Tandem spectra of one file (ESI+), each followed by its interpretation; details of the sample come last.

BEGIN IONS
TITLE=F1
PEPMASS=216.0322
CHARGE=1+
93.057 482 C6H7N+•
94.065 40 C6H8N+ (loss of C2H2O4S)
108.044 14
134.060 16
135.068 165 C8H9NO+•
136.076 252 C8H10NO+ (piece *c1ccc(NC(C)=O)cc1)
152.071 26 C8H10NO2+ (loss of O2S)
174.022 114 C6H8NO3S+ (loss of C2H2O)
198.022 37 C8H8NO3S+ (loss of H2O)
216.032 999 C8H10NO4S+ precursor
END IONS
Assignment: Likely 4-acetamidobenzenesulfonic acid, CC(=O)Nc1ccc(S(=O)(=O)O)cc1 (C8H9NO4S, [M+H]+). Likely class: Benzene and substituted derivatives. Estimated probability 0.79. RT 297 s.
Candidates for C8H9NO4S [M+H]+, with the chance of each: 4-acetamidobenzenesulfonic acid, CC(=O)Nc1ccc(S(=O)(=O)O)cc1, p=79%; none of these, p=21%

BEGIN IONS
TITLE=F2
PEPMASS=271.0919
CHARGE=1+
69.034 62 C4H5O+
70.065 300 C4H8N+
71.069 94
121.040 103 C6H5N2O+ (loss of C5H10O5)
127.051 97 C5H7N2O2+ (loss of C6H8O4)
139.050 999 C6H7N2O2+ (loss of C5H8O4)
144.961 150
225.106 326
235.008 82
253.018 111
END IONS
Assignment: Likely formula C11H14N2O6 ([M+H]+, ion C11H15N2O6+). Estimated probability 0.71. RT 304 s.

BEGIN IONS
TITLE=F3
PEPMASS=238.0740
62.078 45
130.050 293 C5H8NO3+ (loss of C3H8O2S)
146.060 80
147.063 296
162.022 999 C5H8NO3S+ (loss of C3H8O2)
179.037 123 C6H11O4S+ (loss of C2H5NO)
220.083 71
238.071 88 C8H16NO5S+ precursor
END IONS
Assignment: Tentative composition C8H16NO5S+. Estimated probability 0.53. RT 307 s.
Candidates for C8H15NO5S [M+H]+, with the chance of each: 2-acetamido-3-(2,3-dihydroxypropylsulfanyl)propanoic acid, CC(=O)NC(CSCC(O)CO)C(=O)O, p=8%; 2-acetamido-3-(ethoxymethylsulfinyl)propanoic acid, CCOCS(=O)CC(NC(C)=O)C(=O)O, p=4%; CC(=O)NC(CS(=O)CCCO)C(=O)O (in silico), p=4%; none of these, p=84%

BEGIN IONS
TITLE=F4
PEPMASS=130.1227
56.050 58 C3H6N+ (loss of C4H10O)
70.065 61 C4H8N+ (loss of C3H8O)
71.049 45 C4H7O+ (loss of C3H9N)
84.044 536
84.081 227 C5H10N+ (loss of C2H6O)
95.086 43 C7H11+ (loss of H2O + NH3)
97.008 87
112.076 138
112.112 735 C7H14N+ (loss of H2O)
130.123 999 C7H16NO+ precursor
END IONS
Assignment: Tentative composition C7H16NO+. Estimated probability 0.65. RT 307 s.

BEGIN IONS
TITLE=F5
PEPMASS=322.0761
84.044 392 C4H6NO+
130.050 173 C5H8NO3+ (loss of C6H8O7)
194.045 218 C9H8NO4+ (loss of C2H8O6)
212.055 537 C9H10NO5+ (loss of C2H6O5)
240.050 367 C10H10NO6+ (loss of CH6O4)
256.996 209
258.061 370 C10H12NO7+ (loss of CH2O2 + H2O)
276.071 209 C10H14NO8+ (loss of CH2O2)
299.007 999
317.018 478
END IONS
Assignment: Tentative composition C11H16NO10+. This ion alone may not settle the call. Estimated probability 0.72. RT 308 s.

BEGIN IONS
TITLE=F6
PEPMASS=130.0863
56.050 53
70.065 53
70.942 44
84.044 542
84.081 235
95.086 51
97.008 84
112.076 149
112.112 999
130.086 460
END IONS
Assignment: Ion formula C6H12NO2+; adduct and structure open. RT 309 s.

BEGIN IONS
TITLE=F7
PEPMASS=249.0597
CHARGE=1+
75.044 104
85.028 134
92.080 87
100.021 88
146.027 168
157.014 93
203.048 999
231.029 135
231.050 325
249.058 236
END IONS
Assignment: Ion formula C8H10N4NaO4+; adduct and structure open. This ion alone may not settle the call. Some main peaks are unassigned, so the spectrum may be mixed. RT 309 s.

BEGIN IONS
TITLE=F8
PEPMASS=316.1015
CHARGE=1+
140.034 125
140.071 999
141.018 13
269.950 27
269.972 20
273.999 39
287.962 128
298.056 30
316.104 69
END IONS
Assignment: Formula candidates: C13H18NO8+ 0.23. Losses from the precursor: C6H8O6 to 140.071. By mass alone: 140.071 C7H10NO2+, 140.034 C6H6NO3+. RT 313 s.

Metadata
Source: Homo sapiens
Preparation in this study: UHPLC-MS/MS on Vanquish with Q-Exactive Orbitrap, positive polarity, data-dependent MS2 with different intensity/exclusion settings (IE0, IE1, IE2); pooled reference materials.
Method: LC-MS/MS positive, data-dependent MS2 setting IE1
Material: urine
Treatment: smokers
Data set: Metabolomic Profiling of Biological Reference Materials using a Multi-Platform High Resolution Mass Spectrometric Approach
